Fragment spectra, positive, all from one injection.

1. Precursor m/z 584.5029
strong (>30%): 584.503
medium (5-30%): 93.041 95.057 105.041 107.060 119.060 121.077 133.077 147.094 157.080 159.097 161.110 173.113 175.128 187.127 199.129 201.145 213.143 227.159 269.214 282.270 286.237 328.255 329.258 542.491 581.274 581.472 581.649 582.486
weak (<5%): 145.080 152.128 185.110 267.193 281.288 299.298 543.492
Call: Mass differences fit C2H2O to 542.491. Formula: undetermined. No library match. tR 11.6 min.

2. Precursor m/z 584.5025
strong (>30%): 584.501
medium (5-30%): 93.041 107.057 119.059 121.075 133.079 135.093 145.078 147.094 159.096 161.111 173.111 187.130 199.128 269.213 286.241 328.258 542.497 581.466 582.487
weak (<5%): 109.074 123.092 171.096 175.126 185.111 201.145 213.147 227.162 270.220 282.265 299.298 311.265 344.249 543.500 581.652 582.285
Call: Small ions: 123.092 C7H11N2+. Formula: undetermined. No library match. tR 11.6 min.

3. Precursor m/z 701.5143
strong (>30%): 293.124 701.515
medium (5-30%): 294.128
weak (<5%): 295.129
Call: Ranked ion formulas (unconfirmed): C38H73N2O7S+ 0.39. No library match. tR 12.1 min.

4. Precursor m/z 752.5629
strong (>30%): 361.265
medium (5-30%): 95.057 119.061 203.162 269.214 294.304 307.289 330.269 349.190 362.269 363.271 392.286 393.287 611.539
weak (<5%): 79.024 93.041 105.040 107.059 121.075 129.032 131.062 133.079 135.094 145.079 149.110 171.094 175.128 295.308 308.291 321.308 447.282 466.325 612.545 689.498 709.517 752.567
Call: Composition C43H79NO7P+; not identified further. Class: Glycerophospholipids. This scan alone may not settle the call. tR 12.1 min.

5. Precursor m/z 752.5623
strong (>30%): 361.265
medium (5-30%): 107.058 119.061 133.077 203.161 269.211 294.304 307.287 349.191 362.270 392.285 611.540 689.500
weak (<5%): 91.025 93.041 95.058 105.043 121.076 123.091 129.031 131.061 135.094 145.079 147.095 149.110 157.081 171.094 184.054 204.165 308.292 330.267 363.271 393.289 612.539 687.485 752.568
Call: Tentatively the lipid PE O-38:5 (C43H78NO7P, [M+H]+). This scan alone may not settle the call. tR 12.2 min.

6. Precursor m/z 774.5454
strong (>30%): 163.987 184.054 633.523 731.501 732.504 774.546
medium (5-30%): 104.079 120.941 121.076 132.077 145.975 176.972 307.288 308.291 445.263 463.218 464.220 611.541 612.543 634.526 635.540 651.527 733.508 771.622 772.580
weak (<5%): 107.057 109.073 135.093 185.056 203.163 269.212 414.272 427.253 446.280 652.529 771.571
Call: Mass differences fit C2H8NO4P to 633.523. Formula: undetermined. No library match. tR 12.2 min.

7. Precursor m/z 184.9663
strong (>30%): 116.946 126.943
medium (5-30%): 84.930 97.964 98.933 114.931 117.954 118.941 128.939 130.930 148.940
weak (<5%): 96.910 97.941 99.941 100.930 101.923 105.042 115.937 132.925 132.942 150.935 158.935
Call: Reads as inorganic or metal-containing ion. tR 12.3 min.

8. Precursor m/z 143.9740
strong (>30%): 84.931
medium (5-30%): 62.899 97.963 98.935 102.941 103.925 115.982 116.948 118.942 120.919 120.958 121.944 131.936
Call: Reads as inorganic or metal-containing ion. tR 12.3 min.

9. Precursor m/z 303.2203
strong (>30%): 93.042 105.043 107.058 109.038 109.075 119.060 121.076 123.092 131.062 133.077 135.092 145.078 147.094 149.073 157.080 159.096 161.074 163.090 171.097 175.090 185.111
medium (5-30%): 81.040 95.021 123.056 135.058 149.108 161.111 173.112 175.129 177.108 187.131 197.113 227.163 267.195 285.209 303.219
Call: Mass differences fit H2O to 285.209. Small ions: 135.092 C8H11N2+, 123.056 C6H7N2O+. Formula: undetermined. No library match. tR 12.3 min.

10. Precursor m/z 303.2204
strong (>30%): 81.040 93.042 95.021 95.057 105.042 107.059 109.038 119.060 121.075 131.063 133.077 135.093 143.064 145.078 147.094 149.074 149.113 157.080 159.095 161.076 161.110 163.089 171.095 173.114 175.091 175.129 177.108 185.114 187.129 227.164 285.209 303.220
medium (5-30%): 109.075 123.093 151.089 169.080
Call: Mass differences fit H2O to 285.209. Formula: undetermined. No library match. tR 12.4 min.

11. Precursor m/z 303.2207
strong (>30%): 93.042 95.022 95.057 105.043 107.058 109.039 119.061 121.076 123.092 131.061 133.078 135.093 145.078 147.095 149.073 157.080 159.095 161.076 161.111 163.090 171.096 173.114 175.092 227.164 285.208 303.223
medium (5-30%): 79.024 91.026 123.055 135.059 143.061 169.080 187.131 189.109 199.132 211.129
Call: Formula: undetermined. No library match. tR 12.4 min.

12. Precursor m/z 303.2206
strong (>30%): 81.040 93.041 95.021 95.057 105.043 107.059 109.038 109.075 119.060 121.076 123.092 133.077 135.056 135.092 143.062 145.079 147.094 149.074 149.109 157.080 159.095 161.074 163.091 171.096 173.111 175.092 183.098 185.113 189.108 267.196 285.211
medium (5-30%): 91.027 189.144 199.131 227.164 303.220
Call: Mass differences fit H2O to 285.211. Formula: undetermined. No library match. tR 12.4 min.

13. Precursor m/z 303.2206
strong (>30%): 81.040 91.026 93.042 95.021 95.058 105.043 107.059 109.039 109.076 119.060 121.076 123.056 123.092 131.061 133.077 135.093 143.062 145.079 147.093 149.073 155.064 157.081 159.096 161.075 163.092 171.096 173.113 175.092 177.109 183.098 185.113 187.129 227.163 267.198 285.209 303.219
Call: Mass differences fit H2O to 285.209, 2 H2O to 267.198. Formula: undetermined. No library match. tR 12.5 min.

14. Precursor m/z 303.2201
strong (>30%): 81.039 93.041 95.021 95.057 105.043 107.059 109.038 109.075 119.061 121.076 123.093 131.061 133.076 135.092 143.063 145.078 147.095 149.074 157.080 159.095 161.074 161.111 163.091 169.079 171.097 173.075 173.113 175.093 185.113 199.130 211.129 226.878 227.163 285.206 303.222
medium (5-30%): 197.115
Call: Small ions: 135.092 C8H11N2+, 119.061 C7H7N2+. Formula: undetermined. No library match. tR 12.5 min.

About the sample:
Sample origin: Sarcophyton trocheliophorum
Mass spectrometer: maXis
Material: soft coral crude extract
Method: C18 reverse phase, ESI positive, maXis
Latitude and longitude as deposited: 7.08 N, 134.26 E
Setting: Turtle Cove
Extract: dichloromethane-methanol (1:1)
Dataset: Sarcophyton coral samples from Palau
Keywords: Sarcophyton, cembrane, cembranoid, terpene, diterpene, Palau
MassIVE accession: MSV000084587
